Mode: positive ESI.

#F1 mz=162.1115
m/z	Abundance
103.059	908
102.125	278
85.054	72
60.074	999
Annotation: Ion formula probably C7H16NO3+. A better scan would help confirm this. Much of the strong signal is not assigned to this ion. Observed at 120 s.

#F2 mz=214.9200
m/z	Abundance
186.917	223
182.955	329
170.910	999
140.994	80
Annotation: Reads as inorganic or metal-containing ion. Observed at 93 s.

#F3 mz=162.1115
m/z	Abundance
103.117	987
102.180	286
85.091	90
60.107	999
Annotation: Ion formula probably C7H16NO3+. Another ion of the same compound would help confirm this. Much of the strong signal is not assigned to this ion. Observed at 125 s.

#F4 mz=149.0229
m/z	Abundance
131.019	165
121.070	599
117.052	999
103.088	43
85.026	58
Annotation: Ion formula probably C8H5O3+. A better scan would help confirm this. Much of the strong signal is not assigned to this ion. Observed at 86 s.

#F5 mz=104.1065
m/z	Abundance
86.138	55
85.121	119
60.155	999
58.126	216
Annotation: Ion formula probably C5H14NO+. Much of the strong signal is not assigned to this ion. Observed at 112 s.

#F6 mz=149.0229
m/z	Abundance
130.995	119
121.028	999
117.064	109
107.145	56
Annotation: Ion formula probably C8H5O3+. Observed at 58 s.
Peaks: 121.028 = C7H5O2+ (CO lost)

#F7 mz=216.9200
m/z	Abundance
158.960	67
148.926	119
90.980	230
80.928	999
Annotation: Reads as inorganic or metal-containing ion. A better scan would help confirm this. Observed at 108 s.

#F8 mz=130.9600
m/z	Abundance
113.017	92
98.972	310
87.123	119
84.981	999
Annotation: Reads as inorganic or metal-containing ion. A better scan would help confirm this. Observed at 87 s.

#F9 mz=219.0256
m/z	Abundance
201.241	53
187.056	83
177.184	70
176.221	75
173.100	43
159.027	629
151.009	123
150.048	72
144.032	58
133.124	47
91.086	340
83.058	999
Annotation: Reads as inorganic or metal-containing ion. A better scan would help confirm this. Observed at 121 s.

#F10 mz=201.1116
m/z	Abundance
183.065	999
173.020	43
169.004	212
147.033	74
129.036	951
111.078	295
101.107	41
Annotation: Ion formula probably C10H17O4+. A better scan would help confirm this. Much of the strong signal is not assigned to this ion. Observed at 59 s.

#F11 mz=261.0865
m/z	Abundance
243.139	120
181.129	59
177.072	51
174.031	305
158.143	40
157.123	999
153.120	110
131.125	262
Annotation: Composition C8H18N2NaO4S+; not identified further. A better scan would help confirm this. Much of the strong signal is not assigned to this ion. Observed at 107 s.

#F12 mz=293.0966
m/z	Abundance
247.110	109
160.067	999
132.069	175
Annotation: Composition C10H17N2O8+; not identified further. A better scan would help confirm this. Observed at 119 s.

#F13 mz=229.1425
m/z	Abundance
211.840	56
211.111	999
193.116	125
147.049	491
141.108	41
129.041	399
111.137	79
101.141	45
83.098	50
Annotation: Composition C12H21O4+; not identified further. A better scan would help confirm this. Much of the strong signal is not assigned to this ion. Observed at 7 s.

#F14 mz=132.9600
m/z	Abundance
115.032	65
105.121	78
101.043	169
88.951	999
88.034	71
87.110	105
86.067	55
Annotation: Reads as inorganic or metal-containing ion. A better scan would help confirm this. Observed at 32 s.

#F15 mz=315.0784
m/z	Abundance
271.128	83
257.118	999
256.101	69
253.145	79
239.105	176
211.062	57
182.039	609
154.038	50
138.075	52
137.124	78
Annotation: Ion formula probably C10H16N2NaO8+. A better scan would help confirm this. Much of the strong signal is not assigned to this ion. Observed at 123 s.

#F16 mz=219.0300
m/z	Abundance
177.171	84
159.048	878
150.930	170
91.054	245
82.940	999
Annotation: Reads as inorganic or metal-containing ion. A better scan would help confirm this. Observed at 105 s.

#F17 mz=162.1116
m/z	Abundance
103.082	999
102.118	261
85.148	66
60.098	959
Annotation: Ion formula probably C7H16NO3+. A better scan would help confirm this. Much of the strong signal is not assigned to this ion. Observed at 111 s.

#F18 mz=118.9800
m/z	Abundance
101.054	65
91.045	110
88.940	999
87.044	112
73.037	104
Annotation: Reads as inorganic or metal-containing ion. A better scan would help confirm this. Observed at 16 s.

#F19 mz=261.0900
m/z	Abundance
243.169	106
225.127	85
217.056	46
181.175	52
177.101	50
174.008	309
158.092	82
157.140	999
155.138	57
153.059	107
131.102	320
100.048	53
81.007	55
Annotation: Ion formula probably C8H18N2NaO4S+. A better scan would help confirm this. Much of the strong signal is not assigned to this ion. Observed at 113 s.

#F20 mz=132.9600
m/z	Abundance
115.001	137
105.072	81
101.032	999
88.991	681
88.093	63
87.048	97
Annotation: Reads as inorganic or metal-containing ion. A better scan would help confirm this. Observed at 84 s.

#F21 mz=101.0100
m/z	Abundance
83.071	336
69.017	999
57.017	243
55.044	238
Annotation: Reads as inorganic or metal-containing ion. A better scan would help confirm this. Observed at 87 s.

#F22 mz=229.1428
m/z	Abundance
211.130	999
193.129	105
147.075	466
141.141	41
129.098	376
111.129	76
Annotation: Ion formula probably C12H21O4+. A better scan would help confirm this. Observed at 59 s.

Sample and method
Organism: Homo sapiens
Mass spectrometer: LTQ Orbitrap Velos (Thermo Scientific)
This injection: material: maternal plasma
Project: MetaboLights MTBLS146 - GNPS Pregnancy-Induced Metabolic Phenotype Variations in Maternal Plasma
